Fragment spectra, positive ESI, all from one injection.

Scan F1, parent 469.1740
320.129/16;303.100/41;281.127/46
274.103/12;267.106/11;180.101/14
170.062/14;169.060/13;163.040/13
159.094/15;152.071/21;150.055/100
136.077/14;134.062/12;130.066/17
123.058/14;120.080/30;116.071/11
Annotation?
Fragments with one fitting formula: 116.071 C5H10NO2+. tR 206 s.

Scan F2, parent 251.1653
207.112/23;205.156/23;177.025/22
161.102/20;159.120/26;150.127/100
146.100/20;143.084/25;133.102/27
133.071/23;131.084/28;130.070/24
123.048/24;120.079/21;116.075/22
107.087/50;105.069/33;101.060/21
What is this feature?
Ion formula probably C15H23O3+. Much of the strong signal is not assigned to this ion. tR 218 s.

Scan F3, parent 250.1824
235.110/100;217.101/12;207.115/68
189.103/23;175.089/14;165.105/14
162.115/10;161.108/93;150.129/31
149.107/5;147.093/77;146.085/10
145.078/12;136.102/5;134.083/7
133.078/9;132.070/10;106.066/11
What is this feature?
Ion formula probably C15H24NO2+. This scan alone may not settle the call. Much of the strong signal is not assigned to this ion. tR 221 s.

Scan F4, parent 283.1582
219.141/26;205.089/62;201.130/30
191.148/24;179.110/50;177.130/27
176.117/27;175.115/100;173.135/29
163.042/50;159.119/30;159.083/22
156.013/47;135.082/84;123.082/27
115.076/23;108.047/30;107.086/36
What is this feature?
Precursor loses CH2O2 + H2O to 219.141. Fragments with one fitting formula: 123.082 C8H11O+. tR 233 s.

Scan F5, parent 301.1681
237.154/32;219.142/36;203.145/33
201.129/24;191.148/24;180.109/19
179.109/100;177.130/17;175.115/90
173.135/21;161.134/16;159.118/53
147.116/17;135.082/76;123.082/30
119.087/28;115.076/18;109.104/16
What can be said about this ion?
Precursor loses CH2O2 + H2O to 237.154. tR 234 s.

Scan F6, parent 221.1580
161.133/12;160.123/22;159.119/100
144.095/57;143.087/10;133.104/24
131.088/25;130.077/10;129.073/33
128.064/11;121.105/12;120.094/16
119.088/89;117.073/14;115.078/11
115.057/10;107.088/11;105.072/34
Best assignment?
Formula candidates: C11H25O2S+ 0.20. tR 236 s.

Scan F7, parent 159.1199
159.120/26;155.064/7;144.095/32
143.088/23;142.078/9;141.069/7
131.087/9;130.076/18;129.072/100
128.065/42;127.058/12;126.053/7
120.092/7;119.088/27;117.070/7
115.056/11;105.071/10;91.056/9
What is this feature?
Ion formula probably C9H19S+. tR 237 s.
Peaks:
  91.056 C4H11S+
  115.056 C6H11S+
  119.088 C6H15S+
  129.072 C7H13S+
  131.087 C7H15S+
  143.088 C8H15S+
  159.120 C9H19S+ (precursor)

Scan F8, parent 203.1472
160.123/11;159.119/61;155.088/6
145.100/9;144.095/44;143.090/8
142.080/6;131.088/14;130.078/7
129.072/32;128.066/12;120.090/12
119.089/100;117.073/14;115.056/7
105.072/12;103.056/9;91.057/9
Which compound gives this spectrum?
Formula candidates: C11H23OS+ 0.60. If right, neutral C11H22OS, [M+H]+. Assuming C11H23OS+: fragments: 159.119 C9H19S+, 155.088 C9H15S+, 143.090 C8H15S+, 131.088 C7H15S+, 129.072 C7H13S+, 119.089 C6H15S+, 117.073 C6H13S+, 115.056 C6H11S+, 105.072 C5H13S+, 103.056 C5H11S+, 91.057 C4H11S+. tR 237 s.

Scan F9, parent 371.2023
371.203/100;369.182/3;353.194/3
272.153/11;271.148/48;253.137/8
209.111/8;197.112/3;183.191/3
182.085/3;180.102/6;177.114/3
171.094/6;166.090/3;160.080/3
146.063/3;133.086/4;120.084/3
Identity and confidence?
Formula candidates: C18H31N2O4S+ 0.11. tR 265 s.

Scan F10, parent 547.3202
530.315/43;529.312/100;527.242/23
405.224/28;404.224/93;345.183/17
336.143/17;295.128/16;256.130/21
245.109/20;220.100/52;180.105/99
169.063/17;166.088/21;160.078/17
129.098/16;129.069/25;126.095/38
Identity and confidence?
Precursor loses H2O to 529.312. Formula candidates: C30H47N2O5S+ 0.23. tR 268 s.

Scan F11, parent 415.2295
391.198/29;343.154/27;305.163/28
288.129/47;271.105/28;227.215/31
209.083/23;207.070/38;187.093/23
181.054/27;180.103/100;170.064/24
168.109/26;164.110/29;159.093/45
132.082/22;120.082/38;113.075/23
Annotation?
Not annotated. tR 270 s.

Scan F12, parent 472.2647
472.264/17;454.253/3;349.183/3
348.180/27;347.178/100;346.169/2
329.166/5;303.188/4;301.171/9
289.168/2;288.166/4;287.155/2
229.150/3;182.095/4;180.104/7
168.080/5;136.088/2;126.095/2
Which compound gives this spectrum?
Formula candidates: C26H38N3O3S+ 0.10. tR 289 s.

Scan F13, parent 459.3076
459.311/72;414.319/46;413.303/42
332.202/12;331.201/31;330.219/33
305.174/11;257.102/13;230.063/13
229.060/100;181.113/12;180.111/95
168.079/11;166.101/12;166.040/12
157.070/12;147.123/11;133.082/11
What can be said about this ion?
Precursor loses CH2O2 to 413.303. Fragments with one fitting formula: 147.123 C5H15N4O+. tR 302 s.

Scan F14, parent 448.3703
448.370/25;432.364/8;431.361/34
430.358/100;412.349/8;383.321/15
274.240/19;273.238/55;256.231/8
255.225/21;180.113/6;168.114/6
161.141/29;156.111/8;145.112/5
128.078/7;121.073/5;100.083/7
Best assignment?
Precursor loses H2O to 430.358. Fragments with one fitting formula: 161.141 C6H17N4O+. tR 313 s.

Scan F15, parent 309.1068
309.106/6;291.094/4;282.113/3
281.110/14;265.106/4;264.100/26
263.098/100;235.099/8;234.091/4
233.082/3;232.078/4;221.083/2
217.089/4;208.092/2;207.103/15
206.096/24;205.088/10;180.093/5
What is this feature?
Precursor loses CO to 281.110. Formula candidates: C15H15F2N2O3+ 0.59. If right, neutral C15H14F2N2O3, [M+H]+. Assuming C15H15F2N2O3+: fragments: 281.110 C14H15F2N2O2+, 263.098 C14H13F2N2O+, 207.103 C12H15O3+, 206.096 C12H13FNO+, 205.088 C12H13O3+. tR 314 s.

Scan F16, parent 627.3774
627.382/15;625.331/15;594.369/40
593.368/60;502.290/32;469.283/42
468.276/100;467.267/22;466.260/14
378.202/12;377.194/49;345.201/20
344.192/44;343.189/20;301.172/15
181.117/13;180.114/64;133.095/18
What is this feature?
Fragments with one fitting formula: 133.095 C5H13N2O2+. tR 317 s.

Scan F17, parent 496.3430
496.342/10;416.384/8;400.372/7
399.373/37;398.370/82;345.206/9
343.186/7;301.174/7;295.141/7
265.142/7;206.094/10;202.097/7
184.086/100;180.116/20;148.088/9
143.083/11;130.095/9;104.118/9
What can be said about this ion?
Precursor loses H3PO4 to 398.370. Fragments with one fitting formula: 104.118 C4H14N3+. tR 320 s.

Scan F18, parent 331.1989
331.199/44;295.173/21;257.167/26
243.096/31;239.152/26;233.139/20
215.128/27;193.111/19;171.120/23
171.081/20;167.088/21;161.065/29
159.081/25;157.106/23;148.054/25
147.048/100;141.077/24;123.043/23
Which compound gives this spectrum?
Not annotated. tR 328 s.

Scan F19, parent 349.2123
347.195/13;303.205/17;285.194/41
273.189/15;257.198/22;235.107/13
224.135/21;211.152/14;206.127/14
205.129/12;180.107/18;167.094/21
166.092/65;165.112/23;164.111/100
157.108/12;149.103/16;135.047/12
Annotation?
Precursor loses CH2O2 to 303.205, CH2O2 + H2O to 285.194. tR 329 s.

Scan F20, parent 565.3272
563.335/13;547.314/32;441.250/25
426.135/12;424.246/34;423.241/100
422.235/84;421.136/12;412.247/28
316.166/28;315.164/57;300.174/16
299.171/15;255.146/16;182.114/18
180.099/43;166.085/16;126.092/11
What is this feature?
Precursor loses H2O to 547.314. Formula candidates: C33H45N2O6+ 0.20. tR 343 s.

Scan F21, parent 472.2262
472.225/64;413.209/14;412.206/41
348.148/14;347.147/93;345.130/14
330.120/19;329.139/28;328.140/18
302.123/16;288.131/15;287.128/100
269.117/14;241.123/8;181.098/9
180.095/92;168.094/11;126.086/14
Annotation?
Precursor loses C2H4O2 to 412.206. Formula candidates: C25H34N3O4S+ 0.18. tR 347 s.

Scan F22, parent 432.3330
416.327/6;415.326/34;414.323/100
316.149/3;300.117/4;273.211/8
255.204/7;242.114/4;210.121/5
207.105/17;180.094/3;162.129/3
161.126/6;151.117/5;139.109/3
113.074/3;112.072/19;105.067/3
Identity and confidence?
Precursor loses H2O to 414.323. tR 356 s.

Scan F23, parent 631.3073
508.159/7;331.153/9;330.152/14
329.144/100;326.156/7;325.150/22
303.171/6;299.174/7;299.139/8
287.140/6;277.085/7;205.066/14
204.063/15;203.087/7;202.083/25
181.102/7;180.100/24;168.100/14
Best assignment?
Likely formula C33H44N4O7 ([M+Na]+, ion C33H44N4NaO7+). This ion alone may not settle the call. tR 364 s.

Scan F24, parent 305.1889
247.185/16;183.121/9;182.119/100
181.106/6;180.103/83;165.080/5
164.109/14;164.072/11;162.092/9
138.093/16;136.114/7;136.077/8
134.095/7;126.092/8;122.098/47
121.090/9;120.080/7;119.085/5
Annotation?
Fragments with one fitting formula: 136.114 C9H14N+, 122.098 C8H12N+. Formula candidates: C14H29N2O3S+ 0.32. tR 367 s.

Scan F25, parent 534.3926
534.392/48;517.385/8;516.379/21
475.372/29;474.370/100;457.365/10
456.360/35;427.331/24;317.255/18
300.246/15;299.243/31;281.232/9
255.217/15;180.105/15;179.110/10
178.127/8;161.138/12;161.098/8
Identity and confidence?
Precursor loses H2O to 516.379, C2H4O2 to 474.370. tR 371 s.

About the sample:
Sample origin: Homo sapiens
Acquired on: maXis
Study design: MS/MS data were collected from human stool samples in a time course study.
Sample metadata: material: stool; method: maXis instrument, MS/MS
Study: Human Stool Study from Human Stool
